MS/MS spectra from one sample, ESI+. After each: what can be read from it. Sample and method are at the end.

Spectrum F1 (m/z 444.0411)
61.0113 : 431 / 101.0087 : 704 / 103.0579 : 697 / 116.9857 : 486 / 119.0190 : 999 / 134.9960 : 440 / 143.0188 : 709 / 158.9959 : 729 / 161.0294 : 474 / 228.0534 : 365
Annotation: Tentative composition C12H23NNaO9S3+. (p = 0.51). Retention 347 s.
Peak assignments: 61.0113: C2H5S+; 103.0579: C5H11S+; 143.0188: C2H7O7+; 158.9959: C2H7O6S+; 228.0534: C6H14NO6S+

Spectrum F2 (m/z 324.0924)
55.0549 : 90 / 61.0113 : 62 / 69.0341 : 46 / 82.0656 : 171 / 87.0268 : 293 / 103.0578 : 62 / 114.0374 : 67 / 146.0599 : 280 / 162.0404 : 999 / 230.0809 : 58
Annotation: Tentative composition C12H22NO5S2+. (p = 0.84). Retention 340 s.
Peak assignments: 55.0549: C4H7+; 61.0113: C2H5S+; 69.0341: C4H5O+; 82.0656: C5H8N+; 87.0268: C4H7S+; 103.0578: C5H11S+; 114.0374: C5H8NS+; 146.0599: C9H8NO+ (C3H14O4S2 lost)

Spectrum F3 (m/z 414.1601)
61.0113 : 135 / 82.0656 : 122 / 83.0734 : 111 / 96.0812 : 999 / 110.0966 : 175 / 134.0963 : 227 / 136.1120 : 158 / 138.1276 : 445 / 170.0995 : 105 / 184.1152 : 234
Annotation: Likely formula C16H31NO7S2 ([M+H]+, ion C16H32NO7S2+). (p = 0.74). Retention 346 s.
Possible structures for C16H31NO7S2 [M+H]+ (probability): CS(=O)CCCCCCCCC(=NO)SC1OC(CO)C(O)C(O)C1O 0.15; other 0.85
Peak assignments: 61.0113: C2H5S+; 82.0656: C5H8N+; 96.0812: C6H10N+; 110.0966: C7H12N+; 134.0963: C9H12N+; 136.1120: C9H14N+; 138.1276: C9H16N+; 170.0995: C9H16NS+; 184.1152: C10H18NS+

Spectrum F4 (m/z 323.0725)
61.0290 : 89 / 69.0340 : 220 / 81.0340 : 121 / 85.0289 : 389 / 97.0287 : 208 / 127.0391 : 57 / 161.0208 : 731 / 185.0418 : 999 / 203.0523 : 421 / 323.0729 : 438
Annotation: [M+Na]+ of C13H16O8; a weak lead is Benzoic acid + 1O, O-Hex, O=C(O)c1ccccc1OC1OC(CO)C(O)C(O)C1O or something close to it. (p = 0.53). Retention 345 s.
Possible structures for C13H16O8 [M+Na]+ (probability): Benzoic acid + 1O, O-Hex, O=C(O)c1ccccc1OC1OC(CO)C(O)C(O)C1O 0.10; glucosyl salicylate, O=C(OC1OC(CO)C(O)C(O)C1O)c1ccccc1O 0.06; other 0.84
Peak assignments: 61.0290: C2H5O2+; 69.0340: C4H5O+; 81.0340: C5H5O+; 85.0289: C4H5O2+; 97.0287: C5H5O2+; 127.0391: C6H7O3+ (C7H9NaO5 lost); 161.0208: C7H6NaO3+ (C6H10O5 lost); 185.0418: C6H10NaO5+ (C7H6O3 lost); 203.0523: C6H12NaO6+ (C7H4O2 lost); 323.0729: C13H16NaO8+ (precursor)

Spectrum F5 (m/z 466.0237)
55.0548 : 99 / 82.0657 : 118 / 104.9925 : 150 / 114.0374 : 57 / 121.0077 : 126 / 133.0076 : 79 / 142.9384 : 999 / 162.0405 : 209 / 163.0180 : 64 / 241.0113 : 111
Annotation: Small ions: 82.0657 C5H8N+, 55.0548 C4H7+. Retention 342 s.

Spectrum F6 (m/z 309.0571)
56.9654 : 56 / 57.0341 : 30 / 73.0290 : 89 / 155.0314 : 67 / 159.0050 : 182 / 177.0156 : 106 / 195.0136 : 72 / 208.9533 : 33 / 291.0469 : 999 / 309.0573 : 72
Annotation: The ion is C12H14NaO8+. Retention 353 s.

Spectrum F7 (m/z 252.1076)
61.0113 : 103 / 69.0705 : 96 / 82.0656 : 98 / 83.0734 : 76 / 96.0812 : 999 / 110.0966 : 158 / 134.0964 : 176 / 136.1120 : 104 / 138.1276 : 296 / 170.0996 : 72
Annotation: Tentative composition C10H22NO2S2+. This ion alone may not settle the call. (p = 0.81). Retention 346 s.
Peak assignments: 61.0113: C2H5S+ (C8H17NO2S lost); 69.0705: C5H9+ (C5H13NO2S2 lost); 82.0656: C5H8N+ (C5H14O2S2 lost); 96.0812: C6H10N+ (C4H12O2S2 lost); 110.0966: C7H12N+ (C3H10O2S2 lost); 134.0964: C9H12N+ (CH10O2S2 lost); 136.1120: C9H14N+ (CH8O2S2 lost); 138.1276: C9H16N+ (CH6O2S2 lost); 170.0996: C9H16NS+ (CH6O2S lost)

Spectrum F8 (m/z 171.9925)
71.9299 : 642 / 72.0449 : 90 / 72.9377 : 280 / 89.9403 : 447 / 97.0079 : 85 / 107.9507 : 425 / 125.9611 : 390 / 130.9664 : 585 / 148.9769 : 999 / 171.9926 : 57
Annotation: Likely inorganic or metal-containing ion. (p = 0.80). Retention 358 s.

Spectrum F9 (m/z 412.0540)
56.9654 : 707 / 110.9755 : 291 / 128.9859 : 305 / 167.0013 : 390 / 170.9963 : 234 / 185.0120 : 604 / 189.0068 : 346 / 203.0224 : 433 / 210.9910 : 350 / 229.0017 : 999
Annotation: Reads as calcium adduct ion (CaC15H18NO10+). (p = 0.75). Retention 342 s.

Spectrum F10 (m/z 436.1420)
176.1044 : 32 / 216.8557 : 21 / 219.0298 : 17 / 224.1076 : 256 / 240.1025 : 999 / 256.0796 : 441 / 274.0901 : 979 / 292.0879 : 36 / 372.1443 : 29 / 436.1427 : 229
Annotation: Likely formula C16H31NO7S2 ([M+Na]+, ion C16H31NNaO7S2+). This ion alone may not settle the call. (p = 0.70). Retention 348 s.
Peak assignments: 240.1025: C10H19NNaO2S+ (C6H12O5S lost); 274.0901: C9H17NNaO7+ (C7H14S2 lost); 436.1427: C16H31NNaO7S2+ (precursor)

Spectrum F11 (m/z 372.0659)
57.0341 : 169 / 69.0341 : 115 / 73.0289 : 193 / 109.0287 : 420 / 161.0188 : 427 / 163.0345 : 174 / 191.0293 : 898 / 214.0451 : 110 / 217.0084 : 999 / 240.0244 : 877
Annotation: Neutral losses: C5H8O4 to 240.0244. Tentative formulas, best first: C15H19NO6PS+ (100% of fragment height). The first would be C15H18NO6PS as [M+H]+. If C15H19NO6PS+: fragment formulas: 217.0084 C8H10O3PS+, 109.0287 C6H5O2+, 73.0289 C3H5O2+, 69.0341 C4H5O+, 57.0341 C3H5O+. Retention 342 s.

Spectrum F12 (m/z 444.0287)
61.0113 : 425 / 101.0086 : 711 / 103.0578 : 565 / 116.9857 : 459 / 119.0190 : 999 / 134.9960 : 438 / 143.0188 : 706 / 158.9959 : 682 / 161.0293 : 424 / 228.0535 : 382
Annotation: Unknown. Retention 343 s.

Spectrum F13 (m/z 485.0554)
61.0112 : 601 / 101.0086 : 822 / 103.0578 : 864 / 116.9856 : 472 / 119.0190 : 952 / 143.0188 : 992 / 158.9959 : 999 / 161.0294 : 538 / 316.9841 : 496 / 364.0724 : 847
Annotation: No confident match or formula. Retention 346 s.

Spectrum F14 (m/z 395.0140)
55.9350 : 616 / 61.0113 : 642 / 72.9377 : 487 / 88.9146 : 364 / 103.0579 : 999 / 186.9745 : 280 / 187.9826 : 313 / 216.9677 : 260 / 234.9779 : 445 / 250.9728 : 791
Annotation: Likely inorganic or metal-containing ion. (p = 0.80). Retention 347 s.

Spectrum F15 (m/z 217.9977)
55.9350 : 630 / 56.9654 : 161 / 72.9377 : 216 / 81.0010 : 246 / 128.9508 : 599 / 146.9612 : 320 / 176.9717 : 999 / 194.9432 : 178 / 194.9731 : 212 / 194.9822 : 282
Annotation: Likely inorganic or metal-containing ion. (p = 0.80). Retention 360 s.

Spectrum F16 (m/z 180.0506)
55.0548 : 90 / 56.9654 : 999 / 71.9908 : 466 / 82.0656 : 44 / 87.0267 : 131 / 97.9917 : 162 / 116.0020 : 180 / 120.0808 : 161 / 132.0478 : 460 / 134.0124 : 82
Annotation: Likely formula C6H13NOS2 ([M+H]+, ion C6H14NOS2+). Much of the strong signal is not assigned to this ion. Retention 341 s.

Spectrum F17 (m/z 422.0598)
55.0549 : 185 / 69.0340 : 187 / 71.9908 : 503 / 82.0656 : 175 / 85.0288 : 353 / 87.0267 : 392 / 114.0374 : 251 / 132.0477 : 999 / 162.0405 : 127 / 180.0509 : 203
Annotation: [M+H]+ of C12H23NO9S3; probably 4-Methylthiobutyl glucosinolate, CSCCCCC(=NOS(=O)(=O)O)SC1OC(CO)C(O)C(O)C1O or a near isomer. (p = 0.83). Retention 343 s.
Possible structures for C12H23NO9S3 [M+H]+ (probability): 4-Methylthiobutyl glucosinolate, CSCCCCC(=NOS(=O)(=O)O)SC1OC(CO)C(O)C(O)C1O 0.48; other 0.52
Peak assignments: 55.0549: C4H7+; 69.0340: C4H5O+; 71.9908: C2H2NS+; 82.0656: C5H8N+; 85.0288: C4H5O2+; 87.0267: C4H7S+; 114.0374: C5H8NS+; 132.0477: C5H10NOS+

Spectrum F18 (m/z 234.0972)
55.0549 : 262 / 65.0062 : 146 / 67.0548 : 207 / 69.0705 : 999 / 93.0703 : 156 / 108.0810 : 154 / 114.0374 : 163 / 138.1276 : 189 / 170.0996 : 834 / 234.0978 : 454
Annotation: [M+H]+ of C10H19NOS2; probably 1-isothiocyanato-8-methanesulfinyloctane, C[S+]([O-])CCCCCCCCN=C=S or a near isomer. (p = 0.85). Retention 350 s.
Possible structures for C10H19NOS2 [M+H]+ (probability): 1-isothiocyanato-8-methanesulfinyloctane, C[S+]([O-])CCCCCCCCN=C=S 0.39; other 0.61
Peak assignments: 55.0549: C4H7+ (C6H13NOS2 lost); 65.0062: CH5OS+ (C9H15NS lost); 67.0548: C5H7+ (C5H13NOS2 lost); 69.0705: C5H9+ (C5H11NOS2 lost); 93.0703: C7H9+ (C3H11NOS2 lost); 108.0810: C7H10N+ (C3H10OS2 lost); 114.0374: C5H8NS+ (C5H12OS lost); 138.1276: C9H16N+ (CH4OS2 lost); 170.0996: C9H16NS+ (CH4OS lost); 234.0978: C10H20NOS2+ (precursor)

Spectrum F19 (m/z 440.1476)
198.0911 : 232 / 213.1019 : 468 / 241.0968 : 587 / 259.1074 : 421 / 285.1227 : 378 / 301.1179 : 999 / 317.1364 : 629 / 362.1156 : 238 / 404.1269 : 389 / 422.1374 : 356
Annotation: Likely formula C19H25N3O7S ([M+H]+, ion C19H26N3O7S+). (p = 0.81). Retention 348 s.
Peak assignments: 213.1019: C13H13N2O+; 241.0968: C14H13N2O2+ (C5H13NO5S lost); 259.1074: C14H15N2O3+ (C5H11NO4S lost); 285.1227: C13H19NO6+•; 301.1179: C16H17N2O4+ (C3H9NO3S lost); 317.1364: C13H21N2O7+ (C6H5NS lost); 362.1156: C14H22N2O7S+•; 404.1269: C19H22N3O5S+ (2 H2O lost); 422.1374: C19H24N3O6S+ (H2O lost)

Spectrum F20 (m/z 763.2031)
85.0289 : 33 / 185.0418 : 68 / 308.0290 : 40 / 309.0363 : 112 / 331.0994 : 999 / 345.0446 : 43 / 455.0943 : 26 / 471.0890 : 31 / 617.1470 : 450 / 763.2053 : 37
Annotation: The ion is C33H40NaO19+. Retention 358 s.

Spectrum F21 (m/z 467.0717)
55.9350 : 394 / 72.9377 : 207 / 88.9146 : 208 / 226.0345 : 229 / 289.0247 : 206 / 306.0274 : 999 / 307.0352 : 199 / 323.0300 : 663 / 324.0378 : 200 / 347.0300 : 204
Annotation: Reads as iron adduct ion (FeC16H24N2O9Na+). (p = 0.67). Retention 352 s.

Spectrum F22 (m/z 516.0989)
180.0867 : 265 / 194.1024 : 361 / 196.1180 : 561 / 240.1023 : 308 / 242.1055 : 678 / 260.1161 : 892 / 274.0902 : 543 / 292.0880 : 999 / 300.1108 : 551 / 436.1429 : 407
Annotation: The ion is C16H31NNaO10S3+. This ion alone may not settle the call. (p = 0.95). Retention 349 s.
Peak assignments: 180.0867: C6H14NO5+; 194.1024: C7H16NO5+; 196.1180: C7H18NO5+; 240.1023: C15H14NO2+; 242.1055: C8H20NO5S+; 300.1108: C10H22NO7S+; 436.1429: C16H31NNaO7S2+ (SO3 lost)

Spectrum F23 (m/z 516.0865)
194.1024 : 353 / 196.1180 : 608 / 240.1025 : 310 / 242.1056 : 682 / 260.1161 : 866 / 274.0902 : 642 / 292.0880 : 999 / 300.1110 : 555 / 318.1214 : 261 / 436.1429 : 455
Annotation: Unknown. Retention 349 s.

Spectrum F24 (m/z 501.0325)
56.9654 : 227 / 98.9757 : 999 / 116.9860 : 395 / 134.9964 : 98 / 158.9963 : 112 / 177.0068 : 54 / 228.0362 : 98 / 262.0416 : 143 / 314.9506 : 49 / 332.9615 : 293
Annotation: Reads as calcium adduct ion (CaC16H18N4O10Cl+). (p = 0.51). Retention 350 s.

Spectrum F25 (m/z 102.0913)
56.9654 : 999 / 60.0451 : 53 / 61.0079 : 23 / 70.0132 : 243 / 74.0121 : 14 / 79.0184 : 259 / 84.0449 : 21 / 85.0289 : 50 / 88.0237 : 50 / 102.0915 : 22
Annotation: Tentative composition C5H12NO+. This spectrum alone may not be enough to confirm it. Much of the strong signal is not assigned to this ion. Retention 362 s.

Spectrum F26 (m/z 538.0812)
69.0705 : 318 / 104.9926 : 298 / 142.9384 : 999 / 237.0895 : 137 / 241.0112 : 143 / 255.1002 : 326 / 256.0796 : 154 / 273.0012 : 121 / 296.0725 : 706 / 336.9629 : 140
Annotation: Small ions: 69.0705 C5H9+. Retention 351 s.

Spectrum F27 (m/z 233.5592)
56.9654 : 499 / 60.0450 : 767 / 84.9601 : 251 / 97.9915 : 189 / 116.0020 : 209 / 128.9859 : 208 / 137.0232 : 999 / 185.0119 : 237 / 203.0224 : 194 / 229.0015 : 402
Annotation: Unassigned. Retention 343 s.

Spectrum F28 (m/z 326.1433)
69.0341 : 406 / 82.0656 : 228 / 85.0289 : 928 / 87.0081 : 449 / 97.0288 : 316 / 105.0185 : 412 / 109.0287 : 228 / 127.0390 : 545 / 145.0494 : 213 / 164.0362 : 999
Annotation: Tentative composition C12H24NO9+. (p = 0.83). Retention 345 s.
Peak assignments: 69.0341: C4H5O+; 85.0289: C4H5O2+; 87.0081: C3H3O3+; 97.0288: C5H5O2+; 105.0185: C3H5O4+; 109.0287: C6H5O2+; 127.0390: C6H7O3+ (C6H17NO6 lost); 145.0494: C6H9O4+ (C6H15NO5 lost)

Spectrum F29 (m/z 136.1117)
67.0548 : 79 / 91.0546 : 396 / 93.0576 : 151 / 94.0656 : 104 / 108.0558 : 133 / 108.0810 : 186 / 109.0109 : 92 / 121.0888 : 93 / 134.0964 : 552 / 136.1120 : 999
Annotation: The ion is C9H14N+. (p = 1.00). Retention 352 s.
Peak assignments: 67.0548: C5H7+ (C4H7N lost); 91.0546: C7H7+ (C2H7N lost); 93.0576: C6H7N+•; 94.0656: C6H8N+ (C3H6 lost); 108.0810: C7H10N+ (C2H4 lost); 121.0888: C8H11N+•; 136.1120: C9H14N+ (precursor)

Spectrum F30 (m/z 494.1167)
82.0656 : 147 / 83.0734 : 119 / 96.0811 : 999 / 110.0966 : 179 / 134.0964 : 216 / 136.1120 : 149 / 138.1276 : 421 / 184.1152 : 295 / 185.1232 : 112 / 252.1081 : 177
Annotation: Tentatively (Methylsulfinyl)octyl glucosinolate, C[S+]([O-])CCCCCCCCC(=NOS(=O)(=O)O)SC1OC(CO)C(O)C(O)C1O (C16H31NO10S3, [M+H]+). (p = 0.54). Retention 349 s.
Possible structures for C16H31NO10S3 [M+H]+ (probability): (Methylsulfinyl)octyl glucosinolate, C[S+]([O-])CCCCCCCCC(=NOS(=O)(=O)O)SC1OC(CO)C(O)C(O)C1O 0.54; other 0.46
Peak assignments: 82.0656: C5H8N+; 96.0811: C6H10N+; 110.0966: C7H12N+; 134.0964: C9H12N+; 136.1120: C9H14N+; 138.1276: C9H16N+; 184.1152: C10H18NS+; 252.1081: C9H18NO7+

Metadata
Organism: Arabidopsis thaliana
Mass spectrometer: Q Exactive
Sample: extract: methanol-water (1:1); setting: far-red enriched light; method: C18 reverse phase, positive ESI, Q Exactive; material: leaves; genotype: sulfotransferase 2a mutant; treatment: wounding; time: 0 h after wounding
Project: Athaliana WT mutant 0-6h positive mode
